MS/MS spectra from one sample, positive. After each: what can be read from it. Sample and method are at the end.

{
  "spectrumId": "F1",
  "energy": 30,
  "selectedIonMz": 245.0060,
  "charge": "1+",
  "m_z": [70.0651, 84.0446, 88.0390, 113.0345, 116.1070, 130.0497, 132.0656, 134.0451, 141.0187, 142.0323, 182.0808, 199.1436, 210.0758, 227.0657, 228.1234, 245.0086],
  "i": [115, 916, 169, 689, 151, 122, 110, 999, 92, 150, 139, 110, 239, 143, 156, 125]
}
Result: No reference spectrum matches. No formula scored well. Small ions: 141.0187 C6H5O4+, 113.0345 C4H5N2O2+, 88.0390 C3H6NO2+, 84.0446 C4H6NO+. Often a marker: 84.0446 (glutamate or glutamine fragment); isomers are possible. RT 469 s.

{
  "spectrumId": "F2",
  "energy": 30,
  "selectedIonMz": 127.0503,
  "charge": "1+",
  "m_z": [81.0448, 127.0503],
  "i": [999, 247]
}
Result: Likely 4-imidazoleacetic acid, O=C(O)Cc1cnc[nH]1 (C5H6N2O2, [M+H]+). Class: Azoles. Confidence 0.79. RT 470 s.
Assigned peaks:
127.0503: C5H7N2O2+ (precursor)
81.0448: C4H5N2+
Ranked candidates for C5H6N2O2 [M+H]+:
4-imidazoleacetic acid, O=C(O)Cc1cnc[nH]1, p=79%
something else, p=21%

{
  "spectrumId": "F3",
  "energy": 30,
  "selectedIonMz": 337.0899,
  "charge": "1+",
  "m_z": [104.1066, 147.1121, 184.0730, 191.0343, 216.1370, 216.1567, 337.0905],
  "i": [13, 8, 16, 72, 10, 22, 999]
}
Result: Ion formula C11H22KO9+; adduct and structure open. This ion alone may not settle the call. RT 470 s.

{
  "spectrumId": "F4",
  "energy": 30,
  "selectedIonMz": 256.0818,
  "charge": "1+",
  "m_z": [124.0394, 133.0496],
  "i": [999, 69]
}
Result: Likely ribosylnicotinic acid, O=C([O-])c1ccc[n+](C2OC(CO)C(O)C2O)c1 (C11H14NO6, [M]+). Confidence 0.83. RT 470 s.
Assigned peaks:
133.0496: C5H9O4+
124.0394: C6H6NO2+
Ranked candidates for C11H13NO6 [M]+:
ribosylnicotinic acid, O=C([O-])c1ccc[n+](C2OC(CO)C(O)C2O)c1, p=83%
something else, p=17%

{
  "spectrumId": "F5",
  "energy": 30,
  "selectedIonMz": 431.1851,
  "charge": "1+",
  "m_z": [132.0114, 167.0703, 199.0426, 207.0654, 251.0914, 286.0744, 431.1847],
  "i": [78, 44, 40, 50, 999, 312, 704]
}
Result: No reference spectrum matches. Formula candidates: C19H31N2O7S+ (100% of fragment height). Assuming C19H31N2O7S+: peaks explained: 286.0744 C12H16NO5S+, 251.0914 C13H15O5+, 207.0654 C11H11O4+, 199.0426 C9H11O3S+, 167.0703 C9H11O3+, 132.0114 C4H6NO2S+. RT 471 s.

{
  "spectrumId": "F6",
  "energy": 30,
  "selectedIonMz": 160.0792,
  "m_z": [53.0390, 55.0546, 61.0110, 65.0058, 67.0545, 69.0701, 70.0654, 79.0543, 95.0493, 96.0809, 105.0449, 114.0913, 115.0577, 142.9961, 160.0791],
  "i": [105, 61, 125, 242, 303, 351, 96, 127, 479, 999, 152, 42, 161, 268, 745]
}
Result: [M+H]+ of C7H13NOS; best candidate, uncertain: 6-methylsulfinylhexanenitrile, C[S+]([O-])CCCCCC#N. Confidence 0.51. RT 473 s.
Assigned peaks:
160.0791: C7H14NOS+ (precursor)
115.0577: C6H11S+
114.0913: C6H12NO+
96.0809: C6H10N+
95.0493: C6H7O+
79.0543: C6H7+
70.0654: C4H8N+
69.0701: C5H9+
67.0545: C5H7+
65.0058: CH5OS+
61.0110: C2H5S+
55.0546: C4H7+
53.0390: C4H5+
Ranked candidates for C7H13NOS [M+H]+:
6-methylsulfinylhexanenitrile, C[S+]([O-])CCCCCC#N, p=51%
6-(methylthio)hexanenitrile oxide, CSCCCCCC#[N+][O-], p=7%
something else, p=42%

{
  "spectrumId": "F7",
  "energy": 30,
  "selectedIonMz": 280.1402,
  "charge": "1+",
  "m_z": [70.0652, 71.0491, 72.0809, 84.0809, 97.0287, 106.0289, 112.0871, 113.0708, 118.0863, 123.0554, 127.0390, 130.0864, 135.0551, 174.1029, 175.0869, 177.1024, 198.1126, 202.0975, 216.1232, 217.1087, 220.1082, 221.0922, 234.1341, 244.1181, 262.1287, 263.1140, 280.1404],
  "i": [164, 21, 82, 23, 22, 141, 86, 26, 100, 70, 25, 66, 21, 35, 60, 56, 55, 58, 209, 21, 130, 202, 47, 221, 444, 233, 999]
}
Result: Best ion formula, uncertain: C11H22NO7+. This ion alone may not settle the call. Confidence 0.65. RT 474 s.
Assigned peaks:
280.1404: C11H22NO7+ (precursor)
262.1287: C11H20NO6+
244.1181: C11H18NO5+
234.1341: C10H20NO5+
216.1232: C10H18NO4+
198.1126: C10H16NO3+
130.0864: C6H12NO2+
127.0390: C6H7O3+
118.0863: C5H12NO2+
106.0289: C6H4NO+
97.0287: C5H5O2+
84.0809: C5H10N+
72.0809: C4H10N+
71.0491: C4H7O+
70.0652: C4H8N+

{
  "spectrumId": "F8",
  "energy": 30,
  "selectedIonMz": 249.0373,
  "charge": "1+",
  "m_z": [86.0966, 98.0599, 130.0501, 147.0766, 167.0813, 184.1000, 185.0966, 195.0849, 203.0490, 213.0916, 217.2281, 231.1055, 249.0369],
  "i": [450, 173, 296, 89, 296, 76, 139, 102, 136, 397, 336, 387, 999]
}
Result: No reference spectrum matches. No formula scored well. Small ions: 130.0501 C5H8NO3+, 98.0599 C5H8NO+. RT 474 s.

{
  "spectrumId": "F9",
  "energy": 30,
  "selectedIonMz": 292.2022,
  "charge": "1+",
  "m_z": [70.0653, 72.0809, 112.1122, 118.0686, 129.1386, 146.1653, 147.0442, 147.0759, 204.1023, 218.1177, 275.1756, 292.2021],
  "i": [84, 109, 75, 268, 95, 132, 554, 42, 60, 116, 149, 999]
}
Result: [M+H]+ of C16H25N3O2; best candidate, uncertain: p-Coumaroyl spermidine, NCCCNCCCCNC(=O)C=Cc1ccc(O)cc1. Confidence 0.53. RT 475 s.
Assigned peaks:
292.2021: C16H26N3O2+ (precursor)
275.1756: C16H23N2O2+
218.1177: C13H16NO2+
204.1023: C12H14NO2+
147.0442: C9H7O2+
146.1653: C7H20N3+
129.1386: C7H17N2+
112.1122: C7H14N+
72.0809: C4H10N+
70.0653: C4H8N+
Ranked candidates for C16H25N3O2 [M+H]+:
p-Coumaroyl spermidine, NCCCNCCCCNC(=O)C=Cc1ccc(O)cc1, p=53%
NCCCCNCCCNC(=O)C=Cc1ccc(O)cc1 (in silico), p=4%
something else, p=43%

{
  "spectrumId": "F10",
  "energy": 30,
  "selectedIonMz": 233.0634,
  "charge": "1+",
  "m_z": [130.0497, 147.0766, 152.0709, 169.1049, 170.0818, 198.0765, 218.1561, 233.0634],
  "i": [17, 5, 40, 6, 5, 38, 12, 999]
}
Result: Ion formula C7H14NaO7+; adduct and structure open. This ion alone may not settle the call. RT 476 s.

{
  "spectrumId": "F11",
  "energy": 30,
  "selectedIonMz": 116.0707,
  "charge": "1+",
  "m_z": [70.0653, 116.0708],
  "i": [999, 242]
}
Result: Ion C5H10NO2+, likely [M+H]+ of C5H9NO2; structure open. A better scan would help confirm this. Confidence 0.73. RT 477 s.
Assigned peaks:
116.0708: C5H10NO2+ (precursor)
70.0653: C4H8N+
Ranked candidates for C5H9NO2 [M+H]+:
Proline, O=C(O)C1CCCN1, p=32%
something else, p=68%

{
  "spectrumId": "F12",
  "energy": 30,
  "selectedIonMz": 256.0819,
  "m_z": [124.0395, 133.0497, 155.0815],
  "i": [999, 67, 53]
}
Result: Likely ribosylnicotinic acid, O=C([O-])c1ccc[n+](C2OC(CO)C(O)C2O)c1 (C11H14NO6, [M]+). Confidence 0.82. RT 478 s.
Assigned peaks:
133.0497: C5H9O4+
124.0395: C6H6NO2+
Ranked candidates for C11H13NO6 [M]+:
ribosylnicotinic acid, O=C([O-])c1ccc[n+](C2OC(CO)C(O)C2O)c1, p=82%
something else, p=18%

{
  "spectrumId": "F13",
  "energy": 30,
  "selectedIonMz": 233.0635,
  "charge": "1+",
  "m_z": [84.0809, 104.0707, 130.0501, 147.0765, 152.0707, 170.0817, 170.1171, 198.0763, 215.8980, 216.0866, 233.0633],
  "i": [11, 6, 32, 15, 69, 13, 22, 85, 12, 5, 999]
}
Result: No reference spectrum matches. No formula scored well. Small ions: 130.0501 C5H8NO3+. RT 480 s.

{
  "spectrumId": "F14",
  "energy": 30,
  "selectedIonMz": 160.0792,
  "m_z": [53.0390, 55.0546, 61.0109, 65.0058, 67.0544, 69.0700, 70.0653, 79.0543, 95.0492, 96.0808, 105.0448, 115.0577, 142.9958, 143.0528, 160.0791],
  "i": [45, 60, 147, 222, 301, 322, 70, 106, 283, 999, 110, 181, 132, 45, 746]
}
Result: [M+H]+ of C7H13NOS; best candidate, uncertain: 6-methylsulfinylhexanenitrile, C[S+]([O-])CCCCCC#N. Confidence 0.50. RT 481 s.
Assigned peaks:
160.0791: C7H14NOS+ (precursor)
143.0528: C7H11OS+
115.0577: C6H11S+
96.0808: C6H10N+
95.0492: C6H7O+
79.0543: C6H7+
70.0653: C4H8N+
69.0700: C5H9+
67.0544: C5H7+
65.0058: CH5OS+
61.0109: C2H5S+
55.0546: C4H7+
53.0390: C4H5+
Ranked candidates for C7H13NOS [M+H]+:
6-methylsulfinylhexanenitrile, C[S+]([O-])CCCCCC#N, p=50%
6-(methylthio)hexanenitrile oxide, CSCCCCCC#[N+][O-], p=7%
something else, p=43%

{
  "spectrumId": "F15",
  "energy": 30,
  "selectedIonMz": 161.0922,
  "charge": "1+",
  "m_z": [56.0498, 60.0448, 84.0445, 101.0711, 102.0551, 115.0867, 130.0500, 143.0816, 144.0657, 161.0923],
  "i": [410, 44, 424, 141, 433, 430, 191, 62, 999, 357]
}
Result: [M+H]+ of C6H12N2O3; best candidate, uncertain: N5-methylglutamine, CNC(=O)CCC(N)C(=O)O. Class: Carboxylic acids and derivatives. Confidence 0.67. RT 481 s.
Assigned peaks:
161.0923: C6H13N2O3+ (precursor)
144.0657: C6H10NO3+
143.0816: C6H11N2O2+
130.0500: C5H8NO3+
115.0867: C5H11N2O+
102.0551: C4H8NO2+
101.0711: C4H9N2O+
84.0445: C4H6NO+
60.0448: C2H6NO+
56.0498: C3H6N+
Ranked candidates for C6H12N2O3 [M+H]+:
N5-methylglutamine, CNC(=O)CCC(N)C(=O)O, p=67%
something else, p=33%

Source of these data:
Sample origin: Arabidopsis thaliana
Instrument: Thermo Q Exactive HF hybrid Orbitrap
This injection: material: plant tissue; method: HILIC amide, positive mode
Project: Arabidopsis Nit1 knockout metabolomics
